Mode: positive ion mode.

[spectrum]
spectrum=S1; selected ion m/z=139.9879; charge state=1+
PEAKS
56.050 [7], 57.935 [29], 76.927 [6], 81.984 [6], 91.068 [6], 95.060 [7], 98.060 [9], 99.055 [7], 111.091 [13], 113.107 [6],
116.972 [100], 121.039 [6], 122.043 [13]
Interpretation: Reads as inorganic or metal-containing ion. A better scan would help confirm this. (p = 0.78). Observed at 7.1 min.

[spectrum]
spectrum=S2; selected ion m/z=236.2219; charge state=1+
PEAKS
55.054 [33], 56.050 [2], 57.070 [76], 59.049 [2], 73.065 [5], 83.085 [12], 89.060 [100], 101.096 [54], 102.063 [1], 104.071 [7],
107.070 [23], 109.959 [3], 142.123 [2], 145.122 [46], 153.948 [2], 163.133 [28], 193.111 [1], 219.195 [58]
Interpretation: [M+NH4]+ of C12H26O3, probably 1-[2-(2-butoxyethoxy)ethoxy]butane, CCCCOCCOCCOCCCC. (p = 0.78). Observed at 7.1 min.
Possible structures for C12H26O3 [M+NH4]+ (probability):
- 1-[2-(2-butoxyethoxy)ethoxy]butane, CCCCOCCOCCOCCCC: 0.78
- something else: 0.22
Peak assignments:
- 55.054 C4H7+ loss of C8H23NO3
- 57.070 C4H9+ (piece *CCCC)
- 73.065 C4H9O+ (piece *OCCCC)
- 83.085 C6H11+ loss of C6H19NO3
- 101.096 C6H13O+ (piece *CCOCCCC)
- 107.070 C4H11O3+ loss of C8H19N
- 163.133 C8H19O3+ (piece *OCCOCCOCCCC)
- 219.195 C12H27O3+ loss of NH3

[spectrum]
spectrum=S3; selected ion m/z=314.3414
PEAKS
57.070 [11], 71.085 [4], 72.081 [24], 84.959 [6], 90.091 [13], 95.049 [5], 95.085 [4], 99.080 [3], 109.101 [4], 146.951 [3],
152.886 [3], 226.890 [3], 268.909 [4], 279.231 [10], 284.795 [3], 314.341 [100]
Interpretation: Ion formula C20H44NO+; adduct and structure open. (p = 0.97). Observed at 7.1 min.
Possible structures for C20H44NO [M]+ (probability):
- hexadecyl-(2-hydroxyethyl)-dimethylazanium, CCCCCCCCCCCCCCCC[N+](C)(C)CCO: 0.25
- something else: 0.75
Peak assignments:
- 57.070 C4H9+
- 71.085 C5H11+
- 72.081 C4H10N+
- 90.091 C4H12NO+
- 95.085 C7H11+
- 99.080 C6H11O+
- 109.101 C8H13+
- 314.341 C20H44NO+ precursor

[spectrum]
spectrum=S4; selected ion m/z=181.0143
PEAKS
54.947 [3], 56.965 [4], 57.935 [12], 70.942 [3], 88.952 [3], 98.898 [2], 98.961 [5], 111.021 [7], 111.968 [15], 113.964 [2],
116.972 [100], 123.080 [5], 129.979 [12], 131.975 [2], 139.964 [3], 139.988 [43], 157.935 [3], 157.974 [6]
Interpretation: Reads as inorganic or metal-containing ion. (p = 0.80). Observed at 7.2 min.

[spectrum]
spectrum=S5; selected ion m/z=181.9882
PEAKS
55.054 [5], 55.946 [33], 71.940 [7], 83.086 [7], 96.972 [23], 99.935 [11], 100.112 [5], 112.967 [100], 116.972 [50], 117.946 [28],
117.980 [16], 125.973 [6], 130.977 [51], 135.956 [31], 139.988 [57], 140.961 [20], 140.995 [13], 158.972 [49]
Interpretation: Reads as inorganic or metal-containing ion. (p = 0.80). Observed at 7.2 min.

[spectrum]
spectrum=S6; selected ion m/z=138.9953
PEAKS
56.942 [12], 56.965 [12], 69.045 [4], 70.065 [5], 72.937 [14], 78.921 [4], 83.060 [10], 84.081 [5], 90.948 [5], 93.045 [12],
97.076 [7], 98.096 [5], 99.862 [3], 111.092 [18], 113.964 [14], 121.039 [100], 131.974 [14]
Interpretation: Reads as inorganic or metal-containing ion. A better scan would help confirm this. (p = 0.78). Observed at 7.1 min.

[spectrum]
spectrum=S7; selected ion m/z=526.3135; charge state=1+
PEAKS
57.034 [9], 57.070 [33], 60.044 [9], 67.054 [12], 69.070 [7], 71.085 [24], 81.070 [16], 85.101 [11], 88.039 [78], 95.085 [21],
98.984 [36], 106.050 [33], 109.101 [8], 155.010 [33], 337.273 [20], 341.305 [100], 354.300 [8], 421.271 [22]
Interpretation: A weak lead: LPS 18:0, C24H48NO9P, [M+H]+. (p = 0.70). Observed at 7.2 min.
Peak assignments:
- 57.034 C3H5O+
- 57.070 C4H9+
- 60.044 C2H6NO+
- 67.054 C5H7+
- 69.070 C5H9+
- 71.085 C5H11+
- 81.070 C6H9+
- 85.101 C6H13+
- 88.039 C3H6NO2+
- 95.085 C7H11+
- 98.984 H4O4P+
- 106.050 C3H8NO3+
- 109.101 C8H13+
- 155.010 C3H8O5P+
- 337.273 C21H37O3+ loss of C3H12NO6P
- 341.305 C21H41O3+ loss of C3H8NO6P
- 354.300 C21H40NO3+ loss of C3H9O6P
- 421.271 C21H42O6P+ loss of C3H7NO3

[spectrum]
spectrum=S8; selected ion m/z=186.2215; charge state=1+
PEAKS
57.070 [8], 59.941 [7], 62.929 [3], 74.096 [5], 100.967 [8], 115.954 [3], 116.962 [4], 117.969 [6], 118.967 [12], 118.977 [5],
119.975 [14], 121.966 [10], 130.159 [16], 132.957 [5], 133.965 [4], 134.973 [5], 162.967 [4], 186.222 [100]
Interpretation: Ion formula C12H28N+; adduct and structure open. Observed at 7.1 min.

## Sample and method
MS platform: Q Exactive
Study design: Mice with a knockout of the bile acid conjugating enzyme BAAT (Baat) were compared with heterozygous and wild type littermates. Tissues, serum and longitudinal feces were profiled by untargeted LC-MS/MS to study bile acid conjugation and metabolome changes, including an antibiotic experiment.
Run type: blank
Study: BAAT knockout mouse metabolome
